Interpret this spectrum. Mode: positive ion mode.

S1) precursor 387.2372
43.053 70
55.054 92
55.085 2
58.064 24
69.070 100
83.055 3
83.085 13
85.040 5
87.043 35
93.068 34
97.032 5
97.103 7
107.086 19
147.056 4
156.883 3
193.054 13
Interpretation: Tentative composition C20H35O7+. Confidence 0.55. RT = 9.1 min.
Peak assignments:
107.086 C8H11+
87.043 C4H7O2+
83.085 C6H11+
69.070 C5H9+
55.054 C4H7+
43.053 C3H7+

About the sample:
Species: Aspergillus section Flavi
Instrument: Agilent Quadrupole Time-of-Flight LC/MS
Sample metadata: medium: Czapek yeast agar (CYA); time: 7 days; material: agar culture plugs; extract: isopropanol:ethyl acetate (1:3) with 1% formic acid
Study: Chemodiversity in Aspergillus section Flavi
